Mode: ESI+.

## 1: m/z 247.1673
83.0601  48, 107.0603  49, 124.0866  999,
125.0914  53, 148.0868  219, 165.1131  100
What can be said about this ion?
Ion formula probably C12H19N6+. (p = 0.74). tR 13.0 min.
Assigned peaks: 165.1131 C8H13N4+ loss of C4H6N2 | 148.0868 C8H10N3+ loss of C4H9N3 | 124.0866 C6H10N3+ loss of C6H9N3 | 107.0603 C6H7N2+ loss of C6H12N4 | 83.0601 C4H7N2+ loss of C8H12N4

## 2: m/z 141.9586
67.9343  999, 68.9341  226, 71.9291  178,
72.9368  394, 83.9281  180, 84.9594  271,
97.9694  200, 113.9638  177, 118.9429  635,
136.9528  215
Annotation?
Reads as inorganic or metal-containing ion. (p = 0.80). tR 13.3 min.

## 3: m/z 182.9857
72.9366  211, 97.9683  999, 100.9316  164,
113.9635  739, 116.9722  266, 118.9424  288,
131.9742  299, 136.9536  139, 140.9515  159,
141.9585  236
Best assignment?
Reads as inorganic or metal-containing ion. (p = 0.80). tR 13.3 min.

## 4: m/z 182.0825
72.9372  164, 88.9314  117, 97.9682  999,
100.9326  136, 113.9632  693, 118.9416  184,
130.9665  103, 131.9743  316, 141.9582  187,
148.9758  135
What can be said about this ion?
Reads as inorganic or metal-containing ion. (p = 0.80). tR 13.9 min.

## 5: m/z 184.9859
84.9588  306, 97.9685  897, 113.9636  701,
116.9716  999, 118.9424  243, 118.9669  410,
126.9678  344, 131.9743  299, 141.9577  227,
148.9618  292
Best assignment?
Reads as inorganic or metal-containing ion. (p = 0.80). tR 13.3 min.

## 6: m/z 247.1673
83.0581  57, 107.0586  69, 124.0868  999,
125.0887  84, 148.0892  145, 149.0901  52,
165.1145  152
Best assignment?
Ion formula probably C12H19N6+. The call may need more than this one scan. (p = 0.74). tR 10.5 min.
Assigned peaks: 165.1145 C8H13N4+ loss of C4H6N2 | 124.0868 C6H10N3+ loss of C6H9N3

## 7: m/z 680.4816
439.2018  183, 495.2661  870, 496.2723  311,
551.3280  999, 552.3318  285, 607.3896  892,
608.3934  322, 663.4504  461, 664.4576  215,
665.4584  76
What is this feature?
[M+NH4]+ of C42H63O4P; best candidate, uncertain: Tris(2,4-di-tert-butylphenyl)phosphate, CC(C)(C)c1ccc(OP(=O)(Oc2ccc(C(C)(C)C)cc2C(C)(C)C)Oc2ccc(C(C)(C)C)cc2C(C)(C)C)c(C(C)(C)C)c1. Class: Organic phosphoric acids and derivatives. (p = 0.68). tR 11.7 min.
Chance of each structure for C42H63O4P [M+NH4]+: Tris(2,4-di-tert-butylphenyl)phosphate, CC(C)(C)c1ccc(OP(=O)(Oc2ccc(C(C)(C)C)cc2C(C)(C)C)Oc2ccc(C(C)(C)C)cc2C(C)(C)C)c(C(C)(C)C)c1, p=68% | tris(3,5-ditert-butylphenyl) phosphate, CC(C)(C)c1cc(OP(=O)(Oc2cc(C(C)(C)C)cc(C(C)(C)C)c2)Oc2cc(C(C)(C)C)cc(C(C)(C)C)c2)cc(C(C)(C)C)c1, p=4% | none of these, p=28%
Assigned peaks: 664.4576 C42H65O4P+• | 663.4504 C42H64O4P+ loss of NH3 | 607.3896 C38H56O4P+ loss of C4H11N | 551.3280 C34H48O4P+ loss of C8H19N | 495.2661 C30H40O4P+ loss of C12H27N | 439.2018 C26H32O4P+

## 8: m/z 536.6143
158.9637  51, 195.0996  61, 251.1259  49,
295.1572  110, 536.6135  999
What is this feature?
Ion formula probably C37H78N+. tR 12.1 min.

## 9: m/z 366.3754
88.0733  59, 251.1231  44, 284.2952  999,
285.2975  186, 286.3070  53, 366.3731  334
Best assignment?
The ion is C24H48NO+. This scan alone may not settle the call. (p = 0.92). tR 10.1 min.
Chance of each structure for C24H47NO [M+H]+: N-cyclohexyloctadecanamide, CCCCCCCCCCCCCCCCCC(=O)NC1CCCCC1, p=18% | N-cyclohexyl-7-ethyl-2-pentylundecanamide, CCCCCC(CCCCC(CC)CCCC)C(=O)NC1CCCCC1, p=4% | N-(3-ethylcyclobutyl)octadecanamide, CCCCCCCCCCCCCCCCCC(=O)NC1CC(CC)C1, p=3% | none of these, p=75%
Assigned peaks: 366.3731 C24H48NO+ precursor | 284.2952 C18H38NO+ loss of C6H10

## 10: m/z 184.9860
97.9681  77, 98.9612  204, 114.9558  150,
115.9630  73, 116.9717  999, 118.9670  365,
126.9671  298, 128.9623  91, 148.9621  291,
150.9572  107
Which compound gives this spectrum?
Reads as inorganic or metal-containing ion. (p = 0.80). tR 13.2 min.

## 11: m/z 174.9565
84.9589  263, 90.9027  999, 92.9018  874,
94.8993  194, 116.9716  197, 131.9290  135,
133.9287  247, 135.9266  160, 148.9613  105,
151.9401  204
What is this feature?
Reads as inorganic or metal-containing ion. (p = 0.80). tR 13.2 min.

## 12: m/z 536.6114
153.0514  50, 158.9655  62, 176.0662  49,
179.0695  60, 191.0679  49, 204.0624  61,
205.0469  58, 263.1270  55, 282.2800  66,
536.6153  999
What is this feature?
Ion formula probably C37H78N+. This scan alone may not settle the call. tR 12.8 min.

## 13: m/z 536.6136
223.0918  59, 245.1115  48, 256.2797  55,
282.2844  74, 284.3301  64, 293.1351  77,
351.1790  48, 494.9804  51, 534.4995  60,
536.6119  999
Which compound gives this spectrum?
Ion formula probably C37H78N+. tR 12.8 min.

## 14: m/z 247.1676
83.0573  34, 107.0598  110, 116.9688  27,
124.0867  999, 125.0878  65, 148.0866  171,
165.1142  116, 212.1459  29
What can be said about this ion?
Ion formula probably C12H19N6+. (p = 0.74). tR 9.5 min.
Assigned peaks: 165.1142 C8H13N4+ loss of C4H6N2 | 148.0866 C8H10N3+ loss of C4H9N3 | 124.0867 C6H10N3+ loss of C6H9N3 | 107.0598 C6H7N2+ loss of C6H12N4

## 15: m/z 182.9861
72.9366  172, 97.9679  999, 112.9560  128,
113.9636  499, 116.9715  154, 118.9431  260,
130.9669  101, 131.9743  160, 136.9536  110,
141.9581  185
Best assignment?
Reads as inorganic or metal-containing ion. (p = 0.80). tR 13.9 min.

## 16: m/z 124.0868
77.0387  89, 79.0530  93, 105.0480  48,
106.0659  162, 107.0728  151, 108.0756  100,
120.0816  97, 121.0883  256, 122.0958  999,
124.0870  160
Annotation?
The ion is C6H10N3+. Possibly formed in the source. Some main peaks are unassigned, so the spectrum may be mixed. tR 13.1 min.

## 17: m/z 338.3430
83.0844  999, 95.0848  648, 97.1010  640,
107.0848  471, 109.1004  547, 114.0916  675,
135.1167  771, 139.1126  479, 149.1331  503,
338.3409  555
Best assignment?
Likely formula C22H43NO ([M+H]+, ion C22H44NO+). Class: Fatty Acyls. (p = 0.96). tR 10.2 min.
Assigned peaks: 338.3409 C22H44NO+ precursor | 149.1331 C11H17+ loss of C11H27NO | 139.1126 C9H15O+ loss of C13H29N | 135.1167 C10H15+ | 114.0916 C6H12NO+ | 109.1004 C8H13+ | 107.0848 C8H11+ | 97.1010 C7H13+ | 95.0848 C7H11+ | 83.0844 C6H11+

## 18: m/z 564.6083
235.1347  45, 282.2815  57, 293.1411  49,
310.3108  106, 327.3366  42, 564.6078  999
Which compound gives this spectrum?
Ion formula probably C38H78NO+. tR 11.2 min.

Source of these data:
Mass spectrometer: maXis
Method: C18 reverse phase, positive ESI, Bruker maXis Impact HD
Run type: blank
Project: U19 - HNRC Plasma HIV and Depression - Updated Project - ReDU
